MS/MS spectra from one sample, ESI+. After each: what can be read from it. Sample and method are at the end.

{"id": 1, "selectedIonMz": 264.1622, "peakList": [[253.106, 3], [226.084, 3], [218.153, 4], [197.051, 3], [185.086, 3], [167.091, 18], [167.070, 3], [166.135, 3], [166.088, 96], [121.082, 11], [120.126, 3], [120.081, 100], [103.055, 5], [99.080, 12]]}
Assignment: Composition C15H22NO3+; not identified further. This scan alone may not settle the call. RT 198 s.

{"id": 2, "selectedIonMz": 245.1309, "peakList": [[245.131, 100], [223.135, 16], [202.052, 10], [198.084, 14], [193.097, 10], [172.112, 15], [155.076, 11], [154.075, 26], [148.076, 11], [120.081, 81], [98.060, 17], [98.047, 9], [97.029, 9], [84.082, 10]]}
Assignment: Ranked ion formulas (unconfirmed): C14H17N2O2+ (score 0.15, explains 69%). Low-mass fragments fit 120.081 C8H10N+, 97.029 C5H5O2+, 84.082 C5H10N+. RT 199 s.

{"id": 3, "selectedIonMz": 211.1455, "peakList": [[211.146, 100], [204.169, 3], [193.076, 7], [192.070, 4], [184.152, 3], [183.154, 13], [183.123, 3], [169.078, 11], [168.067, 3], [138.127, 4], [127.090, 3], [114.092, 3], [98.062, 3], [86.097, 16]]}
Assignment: Low-mass fragments fit 86.097 C5H12N+. RT 202 s.

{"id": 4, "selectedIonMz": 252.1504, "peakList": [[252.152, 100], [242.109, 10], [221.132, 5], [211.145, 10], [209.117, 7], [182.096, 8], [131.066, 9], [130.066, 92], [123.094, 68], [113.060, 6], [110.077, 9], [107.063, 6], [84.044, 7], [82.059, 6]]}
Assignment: Ion formula probably C16H18N3+. This scan alone may not settle the call. RT 204 s.

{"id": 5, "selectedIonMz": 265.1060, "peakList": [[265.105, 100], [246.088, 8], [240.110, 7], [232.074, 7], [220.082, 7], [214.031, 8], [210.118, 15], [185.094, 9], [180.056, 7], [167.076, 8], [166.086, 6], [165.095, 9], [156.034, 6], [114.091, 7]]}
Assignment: Ion formula probably C12H18NaO5+. This ion alone may not settle the call. RT 208 s.

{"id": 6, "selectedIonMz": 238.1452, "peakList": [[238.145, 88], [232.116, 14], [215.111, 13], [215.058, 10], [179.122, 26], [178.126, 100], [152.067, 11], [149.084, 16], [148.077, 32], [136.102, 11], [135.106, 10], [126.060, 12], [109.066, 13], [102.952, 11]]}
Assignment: Composition C13H20NO3+; not identified further. This scan alone may not settle the call. Some main peaks are unassigned, so the spectrum may be mixed. RT 208 s.

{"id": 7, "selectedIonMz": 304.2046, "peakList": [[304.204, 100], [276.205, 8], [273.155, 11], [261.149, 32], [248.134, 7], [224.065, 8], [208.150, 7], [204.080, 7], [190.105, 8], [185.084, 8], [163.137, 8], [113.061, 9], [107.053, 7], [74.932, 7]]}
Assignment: Ion formula probably C17H26N3O2+. This scan alone may not settle the call. RT 213 s.

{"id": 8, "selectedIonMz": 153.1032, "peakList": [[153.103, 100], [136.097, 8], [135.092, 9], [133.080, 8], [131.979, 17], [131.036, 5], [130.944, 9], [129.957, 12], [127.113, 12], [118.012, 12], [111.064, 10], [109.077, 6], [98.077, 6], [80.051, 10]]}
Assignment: Ion formula probably C8H13N2O+. This scan alone may not settle the call. RT 215 s.

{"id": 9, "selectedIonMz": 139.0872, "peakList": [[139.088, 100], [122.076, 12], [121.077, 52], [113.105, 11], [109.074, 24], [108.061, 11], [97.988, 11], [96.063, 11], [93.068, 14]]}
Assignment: Ranked ion formulas (unconfirmed): C7H11N2O+ (score 0.82, explains 49%). The first would be C7H10N2O as [M+H]+. Assuming C7H11N2O+: main product ions: 121.077 C7H9N2+, 109.074 C6H9N2+. Precursor loses H2O to 121.077. RT 224 s.

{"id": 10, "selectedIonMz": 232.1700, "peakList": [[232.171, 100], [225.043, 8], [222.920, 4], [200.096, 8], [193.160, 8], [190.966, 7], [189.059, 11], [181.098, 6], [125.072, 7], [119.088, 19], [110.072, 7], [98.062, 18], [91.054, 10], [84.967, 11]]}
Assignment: Ion formula probably C15H22NO+. This scan alone may not settle the call. RT 226 s.

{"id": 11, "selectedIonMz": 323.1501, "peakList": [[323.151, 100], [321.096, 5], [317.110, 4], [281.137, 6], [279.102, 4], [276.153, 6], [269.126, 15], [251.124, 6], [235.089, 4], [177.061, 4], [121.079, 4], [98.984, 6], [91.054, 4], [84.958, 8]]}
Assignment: Precursor loses C2H2O to 281.137. RT 228 s.

{"id": 12, "selectedIonMz": 241.1456, "peakList": [[183.099, 8, "C10H15O3+ (loss of C3H6O)"], [182.129, 11], [181.124, 100, "C11H17O2+ (loss of C2H4O2)"], [157.085, 5, "C8H13O3+ (loss of C5H8O)"], [155.071, 55, "C8H11O3+ (loss of C5H10O)"], [153.126, 17, "C10H17O+ (loss of C3H4O3)"], [135.114, 7], [127.074, 16, "C7H11O2+"], [111.042, 6, "C6H7O2+"], [109.065, 18, "C7H9O+"], [95.086, 8, "C7H11+"], [87.080, 51, "C5H11O+"], [85.066, 11], [81.069, 8, "C6H9+"]]}
Assignment: Ion formula probably C13H21O4+. RT 229 s.
Possible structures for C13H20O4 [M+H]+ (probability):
3,3-dimethyl-1,5-dioxacyclotridec-9-ene-6,13-dione, CC1(C)COC(=O)CCC=CCCC(=O)OC1 (9%)
5,5-dimethyl-3,7-dioxabicyclo[7.2.2]tridecane-2,8-dione, CC1(C)COC(=O)C2CCC(CC2)C(=O)OC1 (4%)
something else (87%)

{"id": 13, "selectedIonMz": 258.2081, "peakList": [[239.033, 5], [236.121, 8], [219.121, 4], [212.204, 8], [182.125, 5], [159.033, 7], [152.973, 4], [144.104, 5], [133.111, 7], [132.102, 100, "C6H14NO2+"], [109.098, 7], [87.082, 8], [86.097, 67, "C5H12N+"], [82.078, 8]]}
Assignment: Ion C14H28NO3+, likely [M+H]+ of C14H27NO3; structure open. Likely class: Carboxylic acids and derivatives. This scan alone may not settle the call. RT 230 s.
Possible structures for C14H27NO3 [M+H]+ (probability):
Leu-C8:0, CCCCCCCC(=O)NC(CC(C)C)C(=O)O (12%)
2-(3,5-dimethylhexanoylamino)hexanoic acid, CCCCC(NC(=O)CC(C)CC(C)C)C(=O)O (4%)
something else (84%)

{"id": 14, "selectedIonMz": 292.1938, "peakList": [[289.034, 5], [277.161, 4], [269.022, 5], [251.142, 4], [238.911, 4], [201.113, 4], [168.077, 4], [167.094, 9], [166.087, 100, "C9H12NO2+"], [137.094, 4], [127.111, 15, "C8H15O+"], [120.081, 94, "C8H10N+"], [109.100, 4], [103.057, 4]]}
Assignment: Tentatively Phe-C8:0, CCCCCCCC(=O)NC(Cc1ccccc1)C(=O)O (C17H25NO3, [M+H]+). Likely class: Carboxylic acids and derivatives. RT 233 s.
Possible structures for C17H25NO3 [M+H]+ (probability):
Phe-C8:0, CCCCCCCC(=O)NC(Cc1ccccc1)C(=O)O (52%)
something else (48%)

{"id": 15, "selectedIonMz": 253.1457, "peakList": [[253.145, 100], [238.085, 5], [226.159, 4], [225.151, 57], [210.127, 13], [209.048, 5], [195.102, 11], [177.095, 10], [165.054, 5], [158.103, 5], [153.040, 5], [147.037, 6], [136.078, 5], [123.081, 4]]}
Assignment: Ion formula probably C14H21O4+. This scan alone may not settle the call. RT 234 s.

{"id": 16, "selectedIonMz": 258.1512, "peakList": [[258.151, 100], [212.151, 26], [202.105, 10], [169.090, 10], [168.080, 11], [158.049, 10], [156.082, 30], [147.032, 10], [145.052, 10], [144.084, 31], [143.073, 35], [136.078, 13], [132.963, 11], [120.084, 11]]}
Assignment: Ion formula probably C16H20NO2+. This scan alone may not settle the call. RT 256 s.

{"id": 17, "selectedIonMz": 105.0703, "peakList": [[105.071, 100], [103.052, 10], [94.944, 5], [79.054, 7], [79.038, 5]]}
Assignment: Ion formula probably C8H9+. RT 264 s.

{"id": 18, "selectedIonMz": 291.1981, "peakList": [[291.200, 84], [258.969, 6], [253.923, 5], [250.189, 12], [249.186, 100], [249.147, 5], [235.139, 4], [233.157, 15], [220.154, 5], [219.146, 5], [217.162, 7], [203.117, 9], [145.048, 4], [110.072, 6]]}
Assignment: Ranked ion formulas (unconfirmed): C18H27O3+ (score 0.10, explains 31%). Precursor loses C2H2O to 249.186. RT 272 s.

{"id": 19, "selectedIonMz": 320.2253, "peakList": [[317.103, 3], [297.134, 3], [274.215, 3], [268.120, 3], [205.075, 3], [199.030, 3], [174.960, 3], [167.093, 13], [166.088, 81], [155.144, 8, "C10H19O+ from *C(=O)CCCCCCCCC"], [154.947, 3], [148.073, 3], [121.082, 5], [120.082, 100, "C8H10N+ phenylalanine immonium"]]}
Assignment: [M+H]+ of C19H29NO3, probably Phe-C10:0, CCCCCCCCCC(=O)NC(Cc1ccccc1)C(=O)O. RT 276 s.
Possible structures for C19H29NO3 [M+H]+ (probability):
Phe-C10:0, CCCCCCCCCC(=O)NC(Cc1ccccc1)C(=O)O (73%)
something else (27%)

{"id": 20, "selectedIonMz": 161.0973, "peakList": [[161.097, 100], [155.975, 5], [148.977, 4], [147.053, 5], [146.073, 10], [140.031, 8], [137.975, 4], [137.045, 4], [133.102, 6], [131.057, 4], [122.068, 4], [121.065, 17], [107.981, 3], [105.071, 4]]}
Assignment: Ion formula probably C11H13O+. This scan alone may not settle the call. RT 299 s.

{"id": 21, "selectedIonMz": 221.1188, "peakList": [[221.121, 41], [194.092, 35], [184.132, 7], [164.083, 10], [162.104, 19], [161.096, 100, "C11H13O+ (loss of C2H4O2)"], [147.081, 16, "C10H11O+ (loss of C3H6O2)"], [146.069, 11], [137.066, 12], [131.088, 7], [121.068, 11], [118.073, 10], [105.072, 6], [104.065, 10]]}
Assignment: Ion formula probably C13H17O3+. RT 299 s.

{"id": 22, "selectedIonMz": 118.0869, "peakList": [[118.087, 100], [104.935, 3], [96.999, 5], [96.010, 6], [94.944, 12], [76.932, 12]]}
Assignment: Ion formula probably C5H12NO2+. RT 320 s.

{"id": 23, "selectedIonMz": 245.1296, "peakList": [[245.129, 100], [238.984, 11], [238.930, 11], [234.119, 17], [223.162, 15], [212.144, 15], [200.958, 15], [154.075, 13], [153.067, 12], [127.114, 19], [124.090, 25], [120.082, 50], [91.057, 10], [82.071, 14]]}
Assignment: Ion formula probably C14H17N2O2+. This scan alone may not settle the call. RT 330 s.

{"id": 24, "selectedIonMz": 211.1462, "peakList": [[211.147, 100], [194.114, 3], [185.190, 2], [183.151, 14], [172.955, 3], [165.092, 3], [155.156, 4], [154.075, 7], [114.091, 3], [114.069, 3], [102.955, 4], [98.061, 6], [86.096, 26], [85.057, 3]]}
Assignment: Ranked ion formulas (unconfirmed): C11H19N2O2+ (score 0.09, explains 37%). Precursor loses CO to 183.151. Low-mass fragments fit 98.061 C5H8NO+. RT 351 s.

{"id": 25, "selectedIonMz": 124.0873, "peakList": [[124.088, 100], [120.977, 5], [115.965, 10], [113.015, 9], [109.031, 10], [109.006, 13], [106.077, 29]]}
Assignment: Composition C6H10N3+; not identified further. This scan alone may not settle the call. RT 361 s.

{"id": 26, "selectedIonMz": 487.2995, "peakList": [[487.298, 12, "C29H44O4P+ (precursor)"], [449.250, 3], [432.240, 12], [431.240, 61], [393.186, 3], [377.190, 3], [376.177, 16], [375.175, 100, "C21H28O4P+"], [320.113, 3], [319.111, 28, "C17H20O4P+"], [263.049, 52], [183.083, 6], [165.070, 7, "C13H9+"], [147.122, 3]]}
Assignment: Tentatively CC(C)(C)c1cc2c(c(C(C)(C)C)c1)OP(=O)(O)Oc1c(cc(C(C)(C)C)cc1C(C)(C)C)C2 (C29H43O4P, [M+H]+). Likely class: Organic phosphoric acids and derivatives. RT 373 s.
Possible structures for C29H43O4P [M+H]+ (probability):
CC(C)(C)c1cc2c(c(C(C)(C)C)c1)OP(=O)(O)Oc1c(cc(C(C)(C)C)cc1C(C)(C)C)C2 (55%)
COP1(=O)Oc2c(cc(C(C)(C)C)cc2C(C)(C)C)-c2cc(C(C)(C)C)cc(C(C)(C)C)c2O1 (3%)
CC(C)(C)c1cc(C(C)(C)C)c2cc1Cc1cc(c(C(C)(C)C)cc1C(C)(C)C)OP(=O)(O)O2 (3%)
something else (39%)

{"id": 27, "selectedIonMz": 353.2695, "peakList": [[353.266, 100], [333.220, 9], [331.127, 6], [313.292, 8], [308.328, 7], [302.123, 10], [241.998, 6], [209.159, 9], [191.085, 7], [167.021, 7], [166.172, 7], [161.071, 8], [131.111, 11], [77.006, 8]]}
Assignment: Ion formula probably C19H38NaO4+. This ion alone may not settle the call. RT 381 s.

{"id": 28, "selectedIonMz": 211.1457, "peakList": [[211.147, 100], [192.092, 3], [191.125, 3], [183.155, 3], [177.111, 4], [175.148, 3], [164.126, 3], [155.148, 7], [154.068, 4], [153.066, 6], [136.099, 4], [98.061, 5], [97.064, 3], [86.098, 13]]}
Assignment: Low-mass fragments fit 86.098 C5H12N+. RT 384 s.

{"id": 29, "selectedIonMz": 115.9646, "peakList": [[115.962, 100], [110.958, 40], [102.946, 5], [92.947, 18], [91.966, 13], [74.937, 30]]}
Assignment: Likely inorganic or metal-containing ion. This scan alone may not settle the call. RT 386 s.

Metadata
Organism: Escherichia coli
Mass spectrometer: maXis 4G
Extract: solid-phase extraction, methanol eluate
Material: culture supernatant
Medium: tryptic soy broth
Title: AMG Bloom Attack
Repository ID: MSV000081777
